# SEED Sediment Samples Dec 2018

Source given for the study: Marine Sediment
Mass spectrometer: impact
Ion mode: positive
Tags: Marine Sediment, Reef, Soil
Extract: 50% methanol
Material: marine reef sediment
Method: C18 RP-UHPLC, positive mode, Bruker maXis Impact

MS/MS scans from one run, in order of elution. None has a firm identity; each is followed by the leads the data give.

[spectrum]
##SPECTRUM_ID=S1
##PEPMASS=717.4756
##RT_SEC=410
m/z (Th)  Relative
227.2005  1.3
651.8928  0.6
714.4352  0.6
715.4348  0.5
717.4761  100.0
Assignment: Best ion formula, uncertain: C44H66N2O4P+. This scan alone may not settle the call.

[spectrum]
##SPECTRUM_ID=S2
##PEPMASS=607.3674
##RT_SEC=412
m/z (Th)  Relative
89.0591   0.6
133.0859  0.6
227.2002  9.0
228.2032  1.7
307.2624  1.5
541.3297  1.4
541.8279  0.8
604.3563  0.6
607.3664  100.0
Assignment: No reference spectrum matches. No confident formula. Low-mass fragments fit 133.0859 C6H13O3+, 89.0591 C4H9O2+.

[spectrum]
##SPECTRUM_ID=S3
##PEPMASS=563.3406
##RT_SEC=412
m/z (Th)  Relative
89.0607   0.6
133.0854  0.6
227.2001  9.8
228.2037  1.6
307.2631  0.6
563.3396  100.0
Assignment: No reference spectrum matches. Ranked ion formulas (unconfirmed): C26H52NaO11+, score 0.15. Low-mass fragments fit 133.0854 C6H13O3+.

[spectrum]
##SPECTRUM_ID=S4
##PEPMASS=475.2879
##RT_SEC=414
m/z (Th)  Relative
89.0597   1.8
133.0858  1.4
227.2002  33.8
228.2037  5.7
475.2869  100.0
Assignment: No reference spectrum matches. Ranked ion formulas (unconfirmed): C28H43O4S+, score 0.46. Low-mass fragments fit 89.0597 C4H9O2+.

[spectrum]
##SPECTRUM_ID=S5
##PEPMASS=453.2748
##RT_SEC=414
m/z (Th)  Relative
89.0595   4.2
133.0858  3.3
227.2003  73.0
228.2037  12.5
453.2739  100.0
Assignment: [M+H]+ of C27H36N2O4; best candidate, uncertain: Repaglinide, CCOc1cc(CC(=O)NC(CC(C)C)c2ccccc2N2CCCCC2)ccc1C(=O)O. This scan alone may not settle the call.
Structure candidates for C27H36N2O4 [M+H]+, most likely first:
Repaglinide, CCOc1cc(CC(=O)NC(CC(C)C)c2ccccc2N2CCCCC2)ccc1C(=O)O 0.56
other 0.44

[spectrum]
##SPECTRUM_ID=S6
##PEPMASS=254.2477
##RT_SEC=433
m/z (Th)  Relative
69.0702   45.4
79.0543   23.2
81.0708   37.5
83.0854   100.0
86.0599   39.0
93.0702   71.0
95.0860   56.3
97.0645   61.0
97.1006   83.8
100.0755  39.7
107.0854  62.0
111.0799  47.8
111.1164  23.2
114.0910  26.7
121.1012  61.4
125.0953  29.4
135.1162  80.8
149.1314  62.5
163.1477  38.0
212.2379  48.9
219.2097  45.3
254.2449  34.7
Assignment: Fragment formulas: 135.1162 C10H15+, 97.1006 C7H13+, 83.0854 C6H11+. Ion C16H32NO+, likely [M+H]+ of C16H31NO; structure open. Likely class: Fatty Acyls.

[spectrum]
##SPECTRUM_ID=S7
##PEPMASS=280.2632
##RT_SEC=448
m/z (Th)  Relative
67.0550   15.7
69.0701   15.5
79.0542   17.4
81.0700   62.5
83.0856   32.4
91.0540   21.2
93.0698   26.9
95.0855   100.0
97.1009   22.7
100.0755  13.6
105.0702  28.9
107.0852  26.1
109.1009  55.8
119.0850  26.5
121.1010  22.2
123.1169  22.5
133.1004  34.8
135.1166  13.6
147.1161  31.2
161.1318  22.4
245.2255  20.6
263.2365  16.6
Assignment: Tentatively the lipid FA 18:2 amide (C18H33NO, [M+H]+).

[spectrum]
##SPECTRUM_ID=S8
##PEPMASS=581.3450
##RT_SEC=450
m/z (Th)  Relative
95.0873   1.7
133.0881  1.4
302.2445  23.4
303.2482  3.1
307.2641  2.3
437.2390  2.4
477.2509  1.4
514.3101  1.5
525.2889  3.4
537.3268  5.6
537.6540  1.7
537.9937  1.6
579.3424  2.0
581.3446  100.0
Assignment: Best ion formula, uncertain: C33H54ClO4S+. This scan alone may not settle the call.

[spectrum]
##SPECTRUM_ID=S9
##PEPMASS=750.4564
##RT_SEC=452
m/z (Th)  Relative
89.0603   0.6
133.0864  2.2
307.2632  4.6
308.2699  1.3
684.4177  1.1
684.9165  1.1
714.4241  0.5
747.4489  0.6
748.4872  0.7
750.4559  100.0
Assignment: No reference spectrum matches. Ranked ion formulas (unconfirmed): C37H69NO12P+, score 0.25. Low-mass fragments fit 133.0864 C6H13O3+. Often a marker: 133.0864 (polyethylene glycol unit); isomers are possible.

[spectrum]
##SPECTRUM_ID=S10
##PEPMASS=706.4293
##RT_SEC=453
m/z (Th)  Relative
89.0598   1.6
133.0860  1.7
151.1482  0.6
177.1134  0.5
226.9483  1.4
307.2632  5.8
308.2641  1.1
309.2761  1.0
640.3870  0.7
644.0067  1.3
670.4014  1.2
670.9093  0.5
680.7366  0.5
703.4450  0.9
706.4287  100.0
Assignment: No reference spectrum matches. No confident formula. Low-mass fragments fit 151.1482 C11H19+, 133.0860 C6H13O3+, 89.0598 C4H9O2+. Often a marker: 133.0860 (polyethylene glycol unit), 89.0598 (polyethylene glycol unit); isomers are possible.

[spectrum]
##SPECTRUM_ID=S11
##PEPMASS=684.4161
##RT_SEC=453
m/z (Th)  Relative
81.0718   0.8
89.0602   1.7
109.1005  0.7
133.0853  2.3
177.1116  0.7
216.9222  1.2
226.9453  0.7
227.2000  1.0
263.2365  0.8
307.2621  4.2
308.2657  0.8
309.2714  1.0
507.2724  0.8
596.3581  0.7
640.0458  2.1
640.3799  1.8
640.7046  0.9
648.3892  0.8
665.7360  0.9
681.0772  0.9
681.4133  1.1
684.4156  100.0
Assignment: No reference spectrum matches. No confident formula. Low-mass fragments fit 109.1005 C8H13+, 89.0602 C4H9O2+. Often a marker: 89.0602 (polyethylene glycol unit); isomers are possible.

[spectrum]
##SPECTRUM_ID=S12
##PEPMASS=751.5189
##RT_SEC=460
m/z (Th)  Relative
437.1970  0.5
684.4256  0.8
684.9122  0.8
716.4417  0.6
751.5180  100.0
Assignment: Best ion formula, uncertain: C37H76NaO13+. This ion alone may not settle the call.

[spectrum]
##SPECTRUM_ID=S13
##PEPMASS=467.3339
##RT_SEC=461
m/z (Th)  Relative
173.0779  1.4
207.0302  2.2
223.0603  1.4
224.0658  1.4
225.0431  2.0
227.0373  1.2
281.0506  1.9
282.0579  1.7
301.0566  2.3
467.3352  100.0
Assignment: Reads as siloxane background ion. This scan alone may not settle the call.

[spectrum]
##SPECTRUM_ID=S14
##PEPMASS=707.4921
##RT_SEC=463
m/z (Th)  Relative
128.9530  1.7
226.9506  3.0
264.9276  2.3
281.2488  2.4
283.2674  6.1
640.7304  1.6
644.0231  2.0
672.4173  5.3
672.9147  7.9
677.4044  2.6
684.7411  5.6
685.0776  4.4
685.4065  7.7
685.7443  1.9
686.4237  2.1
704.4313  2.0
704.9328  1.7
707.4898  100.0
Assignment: Best ion formula, uncertain: C35H72NaO12+. This ion alone may not settle the call.

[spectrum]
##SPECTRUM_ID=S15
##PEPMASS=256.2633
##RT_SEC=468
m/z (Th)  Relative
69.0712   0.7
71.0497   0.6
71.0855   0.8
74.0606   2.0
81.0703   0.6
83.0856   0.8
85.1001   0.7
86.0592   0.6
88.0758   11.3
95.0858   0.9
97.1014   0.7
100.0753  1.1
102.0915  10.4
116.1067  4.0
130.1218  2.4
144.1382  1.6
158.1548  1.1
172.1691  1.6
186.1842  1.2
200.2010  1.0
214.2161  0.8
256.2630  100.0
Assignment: Peaks explained: 172.1691 C10H22NO+, 130.1218 C7H16NO+, 116.1067 C6H14NO+, 102.0915 C5H12NO+, 88.0758 C4H10NO+, 74.0606 C3H8NO+. Likely Palmitamide, CCCCCCCCCCCCCCCC(N)=O or a close isomer (C16H33NO, [M+H]+). Likely class: Fatty Acyls.
Structure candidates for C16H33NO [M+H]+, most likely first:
Palmitamide, CCCCCCCCCCCCCCCC(N)=O 0.75
other 0.25
